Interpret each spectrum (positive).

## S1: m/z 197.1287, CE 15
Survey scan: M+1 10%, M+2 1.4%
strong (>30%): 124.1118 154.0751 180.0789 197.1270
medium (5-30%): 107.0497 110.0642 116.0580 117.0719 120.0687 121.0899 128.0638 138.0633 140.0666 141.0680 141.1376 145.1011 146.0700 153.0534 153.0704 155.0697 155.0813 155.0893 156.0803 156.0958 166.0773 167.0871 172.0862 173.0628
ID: Ion formula probably C10H17N2O2+. Much of the strong signal is not assigned to this ion. RT 136 s.

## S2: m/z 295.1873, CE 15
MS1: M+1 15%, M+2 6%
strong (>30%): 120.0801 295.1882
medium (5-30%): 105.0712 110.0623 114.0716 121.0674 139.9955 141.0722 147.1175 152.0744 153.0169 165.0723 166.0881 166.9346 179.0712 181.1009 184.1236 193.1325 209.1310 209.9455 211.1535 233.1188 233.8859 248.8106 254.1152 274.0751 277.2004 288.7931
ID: Formula: undetermined. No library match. RT 235 s.

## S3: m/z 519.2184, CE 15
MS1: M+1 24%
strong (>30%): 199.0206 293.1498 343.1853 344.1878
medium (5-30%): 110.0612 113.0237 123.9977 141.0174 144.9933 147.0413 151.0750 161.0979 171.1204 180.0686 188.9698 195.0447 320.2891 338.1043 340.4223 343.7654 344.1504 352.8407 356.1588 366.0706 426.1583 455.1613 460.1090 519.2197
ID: Composition C25H36NaO10+; not identified further. This scan alone may not settle the call. RT 273 s.

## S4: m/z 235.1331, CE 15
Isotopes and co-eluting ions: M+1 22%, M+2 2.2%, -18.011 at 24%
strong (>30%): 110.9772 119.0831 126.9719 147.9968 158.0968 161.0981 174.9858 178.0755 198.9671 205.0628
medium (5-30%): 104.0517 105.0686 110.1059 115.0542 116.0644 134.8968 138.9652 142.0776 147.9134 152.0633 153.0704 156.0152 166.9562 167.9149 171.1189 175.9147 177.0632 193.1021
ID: Ion formula probably C14H19O3+. Another ion of the same compound would help confirm this. Much of the strong signal is not assigned to this ion. RT 290 s.

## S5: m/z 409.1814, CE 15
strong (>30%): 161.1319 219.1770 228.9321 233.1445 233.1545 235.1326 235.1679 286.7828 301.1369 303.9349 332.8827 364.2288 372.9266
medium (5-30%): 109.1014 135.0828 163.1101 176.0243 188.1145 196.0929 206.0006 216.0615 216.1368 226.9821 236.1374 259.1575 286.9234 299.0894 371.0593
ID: Fragments with one fitting formula: 109.1014 C8H13+. Formula: undetermined. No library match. The spectrum may be mixed. RT 318 s.

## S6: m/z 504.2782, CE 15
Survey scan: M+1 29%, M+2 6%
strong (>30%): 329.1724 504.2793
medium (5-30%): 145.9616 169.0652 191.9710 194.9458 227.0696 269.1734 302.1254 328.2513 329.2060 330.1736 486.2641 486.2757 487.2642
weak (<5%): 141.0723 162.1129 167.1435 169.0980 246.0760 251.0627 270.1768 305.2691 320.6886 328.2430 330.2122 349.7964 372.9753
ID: Formula: undetermined. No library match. RT 406 s.

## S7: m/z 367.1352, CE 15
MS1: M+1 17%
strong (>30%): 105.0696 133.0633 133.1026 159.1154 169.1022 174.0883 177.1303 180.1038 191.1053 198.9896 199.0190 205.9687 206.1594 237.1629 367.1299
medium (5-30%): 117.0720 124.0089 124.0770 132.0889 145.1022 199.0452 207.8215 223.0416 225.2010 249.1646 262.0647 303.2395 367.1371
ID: Mass differences fit C6H8O6 to 191.1053. Fragments with one fitting formula: 169.1022 C13H13+, 145.1022 C11H13+, 124.0770 C7H10NO+. Formula: undetermined. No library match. RT 407 s.

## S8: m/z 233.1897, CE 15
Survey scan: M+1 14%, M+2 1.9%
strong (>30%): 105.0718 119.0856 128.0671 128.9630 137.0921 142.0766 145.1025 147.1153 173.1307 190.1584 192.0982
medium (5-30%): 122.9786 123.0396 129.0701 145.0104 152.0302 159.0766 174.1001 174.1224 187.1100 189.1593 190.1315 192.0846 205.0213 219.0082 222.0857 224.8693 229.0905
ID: Ion formula probably C16H25O+. Much of the strong signal is not assigned to this ion. RT 425 s.

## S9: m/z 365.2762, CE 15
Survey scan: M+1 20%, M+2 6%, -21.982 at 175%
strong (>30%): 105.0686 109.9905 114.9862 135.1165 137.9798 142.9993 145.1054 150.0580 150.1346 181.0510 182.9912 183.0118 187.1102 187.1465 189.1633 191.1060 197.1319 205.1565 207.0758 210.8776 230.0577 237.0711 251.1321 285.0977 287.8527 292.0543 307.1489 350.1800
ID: Ion formula probably C19H38N2NaO3+. Another ion of the same compound would help confirm this. Much of the strong signal is not assigned to this ion. RT 451 s.

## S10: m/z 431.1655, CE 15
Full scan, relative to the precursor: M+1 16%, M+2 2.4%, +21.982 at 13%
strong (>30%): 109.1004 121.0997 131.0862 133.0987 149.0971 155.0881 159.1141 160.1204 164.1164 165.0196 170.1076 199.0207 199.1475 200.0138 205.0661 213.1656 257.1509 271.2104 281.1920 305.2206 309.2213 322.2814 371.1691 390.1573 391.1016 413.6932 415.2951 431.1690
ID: Fragments with one fitting formula: 149.0971 C10H13O+, 131.0862 C10H11+. Formula: undetermined. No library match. RT 461 s.

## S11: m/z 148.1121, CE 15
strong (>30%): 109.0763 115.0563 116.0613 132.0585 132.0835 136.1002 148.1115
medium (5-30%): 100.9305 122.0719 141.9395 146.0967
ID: Ion formula probably C10H14N+. Much of the strong signal is not assigned to this ion. The spectrum may be mixed. RT 756 s.

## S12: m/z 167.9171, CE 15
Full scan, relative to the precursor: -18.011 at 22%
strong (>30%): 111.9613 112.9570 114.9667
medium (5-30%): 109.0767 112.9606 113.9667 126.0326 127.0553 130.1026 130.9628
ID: Formula: undetermined. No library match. RT 829 s.

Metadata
Acquired on: Waters SYNAPT G2-S
